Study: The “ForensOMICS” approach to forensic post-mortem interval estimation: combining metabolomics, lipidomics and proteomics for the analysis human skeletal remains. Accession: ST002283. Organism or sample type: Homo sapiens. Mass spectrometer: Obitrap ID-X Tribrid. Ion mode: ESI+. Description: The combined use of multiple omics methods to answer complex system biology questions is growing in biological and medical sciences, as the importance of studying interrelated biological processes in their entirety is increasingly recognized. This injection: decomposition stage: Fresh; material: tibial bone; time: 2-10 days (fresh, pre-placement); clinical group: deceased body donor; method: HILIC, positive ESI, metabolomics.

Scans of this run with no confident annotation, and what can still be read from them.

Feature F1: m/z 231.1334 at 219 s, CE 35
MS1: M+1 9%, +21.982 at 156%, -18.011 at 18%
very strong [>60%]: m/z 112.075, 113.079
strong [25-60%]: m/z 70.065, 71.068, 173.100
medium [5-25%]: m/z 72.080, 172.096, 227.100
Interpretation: Ion formula C10H19N2O4+; adduct and structure open. This scan alone may not settle the call. Much of the strong signal is not assigned to this ion.

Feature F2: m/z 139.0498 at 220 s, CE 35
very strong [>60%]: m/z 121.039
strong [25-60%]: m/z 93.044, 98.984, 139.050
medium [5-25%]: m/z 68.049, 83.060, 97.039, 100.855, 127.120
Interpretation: Ion C6H7N2O2+, likely [M+H]+ of C6H6N2O2; structure open. (p = 0.84) The spectrum may be mixed.
Candidates for C6H6N2O2 [M+H]+, with the chance of each: Urocanic acid, O=C(O)C=Cc1cnc[nH]1, p=35%; 2-aminonicotinic acid, Nc1ncccc1C(=O)O, p=12%; something else, p=53%
Peak assignments: 68.049 C4H6N+ (C2HNO2 lost); 83.060 C4H7N2+ (C2O2 lost); 93.044 C5H5N2+ (CH2O2 lost); 97.039 C4H5N2O+ (C2H2O lost); 121.039 C6H5N2O+ (H2O lost); 139.050 C6H7N2O2+ (precursor)

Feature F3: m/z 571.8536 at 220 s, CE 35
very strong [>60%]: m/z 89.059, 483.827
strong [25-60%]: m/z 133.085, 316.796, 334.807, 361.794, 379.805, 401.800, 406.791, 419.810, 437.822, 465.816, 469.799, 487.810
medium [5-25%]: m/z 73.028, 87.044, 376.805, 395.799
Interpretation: Reads as inorganic or metal-containing ion. (p = 0.65) The spectrum may be mixed.

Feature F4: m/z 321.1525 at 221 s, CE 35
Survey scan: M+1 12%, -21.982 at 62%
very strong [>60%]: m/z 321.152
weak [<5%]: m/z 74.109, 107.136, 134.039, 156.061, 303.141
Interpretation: Ion C13H22N4NaO4+, likely [M+Na]+ of C13H22N4O4; structure open. This ion alone may not settle the call. (p = 0.90).
Peak assignments: 303.141 C13H20N4NaO3+ (H2O lost); 321.152 C13H22N4NaO4+ (precursor)

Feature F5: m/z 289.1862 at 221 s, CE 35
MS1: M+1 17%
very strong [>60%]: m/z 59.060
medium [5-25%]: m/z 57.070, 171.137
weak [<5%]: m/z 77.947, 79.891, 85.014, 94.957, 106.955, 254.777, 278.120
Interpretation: Best ion formula, uncertain: C12H25N4O4+. (p = 0.54).
Peak assignments: 57.070 C4H9+; 59.060 C2H7N2+; 171.137 C10H19O2+ (C2H6N4O2 lost)

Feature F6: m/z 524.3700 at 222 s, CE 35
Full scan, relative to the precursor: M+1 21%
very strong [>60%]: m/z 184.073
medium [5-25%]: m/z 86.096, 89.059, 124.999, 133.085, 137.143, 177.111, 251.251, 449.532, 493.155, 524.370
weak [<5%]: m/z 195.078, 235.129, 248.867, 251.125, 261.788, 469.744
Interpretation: Ion formula C26H55NO7P+; adduct and structure open. Likely class: Glycerophospholipids. This scan alone may not settle the call. (p = 0.98).
Peak assignments: 86.096 C5H12N+; 124.999 C2H6O4P+; 184.073 C5H15NO4P+; 195.078 C7H16O4P+; 524.370 C26H55NO7P+ (precursor)

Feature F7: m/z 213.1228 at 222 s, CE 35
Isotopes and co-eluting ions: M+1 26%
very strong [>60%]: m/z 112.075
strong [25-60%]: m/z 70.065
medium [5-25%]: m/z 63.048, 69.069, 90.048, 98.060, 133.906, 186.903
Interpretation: Ion C10H17N2O3+, likely [M+H]+ of C10H16N2O3; structure open. (p = 0.71).
Peak assignments: 69.069 C5H9+ (C5H8N2O3 lost); 70.065 C4H8N+ (C6H9NO3 lost); 98.060 C5H8NO+ (C5H9NO2 lost); 112.075 C6H10NO+ (C4H7NO2 lost)

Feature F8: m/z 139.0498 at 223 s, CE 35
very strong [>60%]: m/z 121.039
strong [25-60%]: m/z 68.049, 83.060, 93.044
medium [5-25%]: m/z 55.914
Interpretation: Ion C6H7N2O2+, likely [M+H]+ of C6H6N2O2; structure open. (p = 0.88) The spectrum may be mixed.
Candidates for C6H6N2O2 [M+H]+, with the chance of each: Urocanic acid, O=C(O)C=Cc1cnc[nH]1, p=41%; 2-aminonicotinic acid, Nc1ncccc1C(=O)O, p=5%; something else, p=54%
Peak assignments: 68.049 C4H6N+ (C2HNO2 lost); 83.060 C4H7N2+ (C2O2 lost); 93.044 C5H5N2+ (CH2O2 lost); 121.039 C6H5N2O+ (H2O lost)

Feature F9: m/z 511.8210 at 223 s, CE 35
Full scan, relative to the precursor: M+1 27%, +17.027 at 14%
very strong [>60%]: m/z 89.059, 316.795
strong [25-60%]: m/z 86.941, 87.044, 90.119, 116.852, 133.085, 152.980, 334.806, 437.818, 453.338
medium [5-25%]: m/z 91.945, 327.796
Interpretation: Unknown.

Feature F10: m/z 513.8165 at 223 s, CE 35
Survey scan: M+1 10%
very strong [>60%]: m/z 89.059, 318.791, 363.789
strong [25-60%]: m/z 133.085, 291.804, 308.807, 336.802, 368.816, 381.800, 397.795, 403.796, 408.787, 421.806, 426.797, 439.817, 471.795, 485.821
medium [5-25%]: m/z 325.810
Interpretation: Reads as inorganic or metal-containing ion. (p = 0.80)

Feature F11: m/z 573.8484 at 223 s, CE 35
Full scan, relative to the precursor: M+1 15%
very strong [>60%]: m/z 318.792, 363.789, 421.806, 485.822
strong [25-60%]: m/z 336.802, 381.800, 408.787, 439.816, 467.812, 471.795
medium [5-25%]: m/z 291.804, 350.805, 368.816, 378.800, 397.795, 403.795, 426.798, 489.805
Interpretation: Reads as inorganic or metal-containing ion. (p = 0.80)

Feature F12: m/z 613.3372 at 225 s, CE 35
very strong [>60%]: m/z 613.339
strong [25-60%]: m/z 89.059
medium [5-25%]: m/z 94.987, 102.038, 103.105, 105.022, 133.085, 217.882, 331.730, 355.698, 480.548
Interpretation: Best ion formula, uncertain: C26H54NaO14+. This scan alone may not settle the call. The spectrum may be mixed.

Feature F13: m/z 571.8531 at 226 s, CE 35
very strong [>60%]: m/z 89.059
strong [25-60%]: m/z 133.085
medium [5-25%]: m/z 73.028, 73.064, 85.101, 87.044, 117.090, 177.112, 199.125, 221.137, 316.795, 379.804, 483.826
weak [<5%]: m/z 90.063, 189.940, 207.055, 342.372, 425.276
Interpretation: No annotation. The spectrum may be mixed.

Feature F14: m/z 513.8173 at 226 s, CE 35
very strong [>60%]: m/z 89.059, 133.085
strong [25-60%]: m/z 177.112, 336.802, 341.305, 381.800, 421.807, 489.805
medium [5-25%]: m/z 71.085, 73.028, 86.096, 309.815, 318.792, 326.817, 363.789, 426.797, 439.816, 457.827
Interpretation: Reads as inorganic or metal-containing ion. (p = 0.80) The spectrum may be mixed.

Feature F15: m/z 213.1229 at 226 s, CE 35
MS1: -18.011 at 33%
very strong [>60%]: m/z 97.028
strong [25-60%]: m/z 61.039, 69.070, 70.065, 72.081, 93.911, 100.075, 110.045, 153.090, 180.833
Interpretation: Best ion formula, uncertain: C10H17N2O3+. (p = 0.78).
Peak assignments: 69.070 C5H9+ (C5H8N2O3 lost); 70.065 C4H8N+ (C6H9NO3 lost); 72.081 C4H10N+ (C6H7NO3 lost); 97.028 C5H5O2+ (C5H12N2O lost); 100.075 C5H10NO+ (C5H7NO2 lost); 153.090 C9H13O2+ (CH4N2O lost)

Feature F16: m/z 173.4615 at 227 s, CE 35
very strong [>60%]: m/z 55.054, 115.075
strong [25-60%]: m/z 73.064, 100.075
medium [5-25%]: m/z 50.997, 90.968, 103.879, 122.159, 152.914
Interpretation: Not annotated.

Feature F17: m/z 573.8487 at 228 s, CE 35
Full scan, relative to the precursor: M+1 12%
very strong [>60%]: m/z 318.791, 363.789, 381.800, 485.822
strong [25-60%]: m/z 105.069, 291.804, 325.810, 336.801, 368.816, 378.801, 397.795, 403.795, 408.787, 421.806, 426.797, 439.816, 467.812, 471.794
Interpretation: Reads as inorganic or metal-containing ion. (p = 0.80)

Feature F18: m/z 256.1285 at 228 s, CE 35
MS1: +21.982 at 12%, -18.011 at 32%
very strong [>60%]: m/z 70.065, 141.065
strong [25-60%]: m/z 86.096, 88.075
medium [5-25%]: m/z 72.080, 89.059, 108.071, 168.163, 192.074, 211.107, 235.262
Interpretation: Ion C11H18N3O4+, likely [M+H]+ of C11H17N3O4; structure open. (p = 0.88).
Peak assignments: 70.065 C4H8N+ (C7H10N2O4 lost); 72.080 C4H10N+ (C7H8N2O4 lost); 86.096 C5H12N+ (C6H6N2O4 lost); 88.075 C4H10NO+ (C7H8N2O3 lost); 89.059 C4H9O2+ (C7H9N3O2 lost); 141.065 C6H9N2O2+ (C5H9NO2 lost); 211.107 C10H15N2O3+ (CH3NO lost)

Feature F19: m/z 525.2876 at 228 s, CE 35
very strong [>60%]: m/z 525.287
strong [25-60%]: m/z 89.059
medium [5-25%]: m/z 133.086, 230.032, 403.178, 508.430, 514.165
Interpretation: Tentatively undecaethylene glycol, OCCOCCOCCOCCOCCOCCOCCOCCOCCOCCOCCO or a related isomer (C22H46O12, [M+Na]+). (p = 0.63) The spectrum may be mixed.
Candidates for C22H46O12 [M+Na]+, with the chance of each: undecaethylene glycol, OCCOCCOCCOCCOCCOCCOCCOCCOCCOCCOCCO, p=49%; something else, p=51%
Peak assignments: 89.059 C4H9O2+; 133.086 C6H13O3+; 403.178 C15H31O12+ (C7H15Na lost); 525.287 C22H46NaO12+ (precursor)

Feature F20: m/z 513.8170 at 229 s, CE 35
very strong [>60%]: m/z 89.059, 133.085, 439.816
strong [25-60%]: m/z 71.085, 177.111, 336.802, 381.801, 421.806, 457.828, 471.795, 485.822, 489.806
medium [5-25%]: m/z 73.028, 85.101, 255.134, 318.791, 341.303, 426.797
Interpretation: Reads as inorganic or metal-containing ion. (p = 0.80) The spectrum may be mixed.

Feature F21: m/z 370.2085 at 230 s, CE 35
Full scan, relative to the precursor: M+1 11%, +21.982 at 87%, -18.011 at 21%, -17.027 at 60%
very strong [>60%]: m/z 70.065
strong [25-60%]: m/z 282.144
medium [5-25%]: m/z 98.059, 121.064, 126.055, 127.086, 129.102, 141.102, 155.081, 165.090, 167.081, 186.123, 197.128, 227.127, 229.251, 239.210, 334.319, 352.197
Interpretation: No confident match or formula.

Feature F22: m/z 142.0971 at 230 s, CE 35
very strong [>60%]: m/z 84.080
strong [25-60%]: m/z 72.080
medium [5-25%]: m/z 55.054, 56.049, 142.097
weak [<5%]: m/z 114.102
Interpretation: Ion C6H12N3O+, likely [M+H]+ of C6H11N3O; structure open. (p = 0.88) The spectrum may be mixed.
Candidates for C6H11N3O [M+H]+, with the chance of each: 2-amino-4-propan-2-yl-1,4-dihydroimidazol-5-one, CC(C)C1N=C(N)NC1=O, p=4%; 2-amino-4-propyl-1,4-dihydroimidazol-5-one, CCCC1N=C(N)NC1=O, p=3%; 4-amino-5-ethyl-5-methyl-1H-imidazol-2-one, CCC1(C)NC(=O)N=C1N, p=3%; 2-amino-4-ethyl-4-methyl-1H-imidazol-5-one, CCC1(C)N=C(N)NC1=O, p=3%; something else, p=87%
Peak assignments: 55.054 C4H7+ (C2H5N3O lost); 56.049 C3H6N+ (C3H6N2O lost); 72.080 C4H10N+ (C2H2N2O lost); 84.080 C5H10N+ (CH2N2O lost); 142.097 C6H12N3O+ (precursor)

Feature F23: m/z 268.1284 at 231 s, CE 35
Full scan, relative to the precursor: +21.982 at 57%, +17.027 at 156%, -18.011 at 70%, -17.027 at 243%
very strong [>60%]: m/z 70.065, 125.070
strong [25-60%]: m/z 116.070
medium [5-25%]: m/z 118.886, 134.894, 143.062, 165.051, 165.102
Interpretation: Ion C12H18N3O4+, likely [M+H]+ of C12H17N3O4; structure open. Likely class: Carboxylic acids and derivatives. (p = 0.81).
Peak assignments: 70.065 C4H8N+ (C8H10N2O4 lost); 116.070 C5H10NO2+ (C7H8N2O2 lost); 125.070 C6H9N2O+ (C6H9NO3 lost); 165.102 C9H13N2O+ (C3H5NO3 lost)

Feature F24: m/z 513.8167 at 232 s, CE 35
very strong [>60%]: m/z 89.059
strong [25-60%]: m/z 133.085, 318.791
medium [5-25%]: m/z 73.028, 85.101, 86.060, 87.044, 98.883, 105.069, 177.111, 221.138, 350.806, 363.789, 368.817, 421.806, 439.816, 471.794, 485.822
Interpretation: Reads as inorganic or metal-containing ion. (p = 0.80) The spectrum may be mixed.

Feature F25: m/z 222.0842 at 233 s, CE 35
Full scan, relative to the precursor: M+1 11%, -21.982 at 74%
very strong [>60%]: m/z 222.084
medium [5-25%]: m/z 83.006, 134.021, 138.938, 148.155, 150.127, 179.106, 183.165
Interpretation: Ion formula C8H13N3NaO3+; adduct and structure open. This ion alone may not settle the call.
